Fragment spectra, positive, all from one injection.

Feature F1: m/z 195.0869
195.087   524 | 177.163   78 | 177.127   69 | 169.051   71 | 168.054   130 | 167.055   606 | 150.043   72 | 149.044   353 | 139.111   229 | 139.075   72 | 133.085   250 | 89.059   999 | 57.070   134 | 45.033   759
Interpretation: Likely formula C8H10N4O2 ([M+H]+, ion C8H11N4O2+). Retention time: 178 s.
Peaks:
- 195.087 = precursor
- 167.055 = C6H7N4O2+
- 149.044 = C6H5N4O+
- 57.070 = C4H9+
- 45.033 = C2H5O+

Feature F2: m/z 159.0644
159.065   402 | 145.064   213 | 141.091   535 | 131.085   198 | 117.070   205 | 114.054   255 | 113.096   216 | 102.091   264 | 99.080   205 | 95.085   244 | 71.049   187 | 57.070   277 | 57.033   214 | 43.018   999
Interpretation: Likely formula C7H10O4 ([M+H]+, ion C7H11O4+). Retention time: 176 s.
Peaks:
- 159.065 = precursor
- 71.049 = C4H7O+
- 57.070 = C4H9+
- 57.033 = C3H5O+
- 43.018 = C2H3O+

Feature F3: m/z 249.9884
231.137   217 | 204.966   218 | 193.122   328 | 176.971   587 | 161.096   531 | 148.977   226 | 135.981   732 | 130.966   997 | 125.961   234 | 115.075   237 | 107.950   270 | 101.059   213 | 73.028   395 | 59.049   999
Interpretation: Neutral losses: CH3NO to 204.966. Formula: undetermined. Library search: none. Retention time: 184 s.

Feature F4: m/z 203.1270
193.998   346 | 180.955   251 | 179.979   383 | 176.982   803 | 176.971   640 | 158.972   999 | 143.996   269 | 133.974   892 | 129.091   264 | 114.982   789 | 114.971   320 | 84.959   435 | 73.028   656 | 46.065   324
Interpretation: Composition C10H19O4+; not identified further. A better scan would help confirm this. Some main peaks are unassigned, so the spectrum may be mixed. Retention time: 182 s.

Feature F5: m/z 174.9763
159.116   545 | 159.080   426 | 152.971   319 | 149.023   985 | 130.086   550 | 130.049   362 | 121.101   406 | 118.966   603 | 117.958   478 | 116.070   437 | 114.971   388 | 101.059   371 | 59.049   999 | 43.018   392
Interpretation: Formula: undetermined. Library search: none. Retention time: 183 s.

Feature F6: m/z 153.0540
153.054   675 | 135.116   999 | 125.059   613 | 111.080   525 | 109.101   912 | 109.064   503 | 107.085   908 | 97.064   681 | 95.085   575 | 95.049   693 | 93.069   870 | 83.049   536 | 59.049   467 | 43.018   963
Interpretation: Likely formula C8H8O3 ([M+H]+, ion C8H9O3+). Retention time: 177 s.
Peaks:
- 153.054 = precursor
- 125.059 = C7H9O2+
- 109.064 = C7H9O+
- 97.064 = C6H9O+
- 95.049 = C6H7O+
- 83.049 = C5H7O+
- 43.018 = C2H3O+

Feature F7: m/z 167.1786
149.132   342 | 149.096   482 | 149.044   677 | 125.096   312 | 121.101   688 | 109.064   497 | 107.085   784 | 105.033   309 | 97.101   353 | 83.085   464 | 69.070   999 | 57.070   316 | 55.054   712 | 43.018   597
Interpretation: Composition C12H23+; not identified further. Retention time: 179 s.

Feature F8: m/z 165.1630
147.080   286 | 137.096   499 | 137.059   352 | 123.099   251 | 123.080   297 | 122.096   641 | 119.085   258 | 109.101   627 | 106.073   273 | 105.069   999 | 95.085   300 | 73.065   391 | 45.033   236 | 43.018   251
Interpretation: Tentative composition C12H21+. Some main peaks are unassigned, so the spectrum may be mixed. Retention time: 179 s.

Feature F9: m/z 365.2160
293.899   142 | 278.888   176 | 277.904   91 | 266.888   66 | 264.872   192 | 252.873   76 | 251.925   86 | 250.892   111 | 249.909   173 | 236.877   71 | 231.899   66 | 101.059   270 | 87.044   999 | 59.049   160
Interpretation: Fragments with one fitting formula: 101.059 C5H9O2+, 87.044 C4H7O2+, 59.049 C3H7O+. Formula: undetermined. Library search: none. Retention time: 183 s.

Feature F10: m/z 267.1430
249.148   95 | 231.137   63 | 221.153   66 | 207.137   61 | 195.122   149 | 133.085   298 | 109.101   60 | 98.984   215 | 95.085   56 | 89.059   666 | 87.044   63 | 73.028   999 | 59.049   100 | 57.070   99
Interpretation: Likely formula C11H22O7 ([M+H]+, ion C11H23O7+). Retention time: 176 s.
Peaks:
- 195.122 = C8H19O5+
- 133.085 = C6H13O3+
- 109.101 = C8H13+
- 95.085 = C7H11+
- 89.059 = C4H9O2+
- 87.044 = C4H7O2+
- 73.028 = C3H5O2+
- 59.049 = C3H7O+
- 57.070 = C4H9+

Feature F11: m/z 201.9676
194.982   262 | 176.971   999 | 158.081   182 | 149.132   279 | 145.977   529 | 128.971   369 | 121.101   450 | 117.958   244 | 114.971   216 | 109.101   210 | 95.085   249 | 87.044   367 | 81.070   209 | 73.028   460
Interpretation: Likely iron adduct ion: FeC7H7O2Na+. Retention time: 184 s.

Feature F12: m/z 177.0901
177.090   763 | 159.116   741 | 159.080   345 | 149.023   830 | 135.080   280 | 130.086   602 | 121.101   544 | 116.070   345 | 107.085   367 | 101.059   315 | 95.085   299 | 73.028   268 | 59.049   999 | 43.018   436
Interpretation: Likely formula C11H12O2 ([M+H]+, ion C11H13O2+). Retention time: 176 s.
Peaks:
- 177.090 = precursor
- 159.080 = C11H11O+
- 135.080 = C9H11O+
- 121.101 = C9H13+
- 107.085 = C8H11+
- 101.059 = C5H9O2+
- 95.085 = C7H11+
- 73.028 = C3H5O2+
- 59.049 = C3H7O+
- 43.018 = C2H3O+

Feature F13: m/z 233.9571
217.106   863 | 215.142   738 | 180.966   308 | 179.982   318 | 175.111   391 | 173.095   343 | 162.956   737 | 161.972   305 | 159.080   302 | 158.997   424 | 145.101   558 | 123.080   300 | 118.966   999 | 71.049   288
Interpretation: Formula: undetermined. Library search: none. Retention time: 184 s.

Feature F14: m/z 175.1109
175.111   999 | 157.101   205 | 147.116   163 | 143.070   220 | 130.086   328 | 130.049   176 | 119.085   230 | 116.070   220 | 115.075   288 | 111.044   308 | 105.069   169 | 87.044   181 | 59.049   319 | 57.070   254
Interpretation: Tentative composition C12H15O+. Retention time: 178 s.

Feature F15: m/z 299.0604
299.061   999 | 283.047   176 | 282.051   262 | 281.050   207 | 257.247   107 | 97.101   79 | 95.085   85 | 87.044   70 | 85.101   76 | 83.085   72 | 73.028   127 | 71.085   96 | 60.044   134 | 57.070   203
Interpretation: Neutral losses: H2O to 281.050. Fragments with one fitting formula: 97.101 C7H13+, 95.085 C7H11+, 87.044 C4H7O2+, 85.101 C6H13+, 83.085 C6H11+, 73.028 C3H5O2+, 71.085 C5H11+, 60.044 C2H6NO+, 57.070 C4H9+. Formula: undetermined. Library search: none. Retention time: 178 s.

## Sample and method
Organism: Archangium primigenium
Instrument: Orbitrap Fusion
Method: Orbitrap Fusion
Project: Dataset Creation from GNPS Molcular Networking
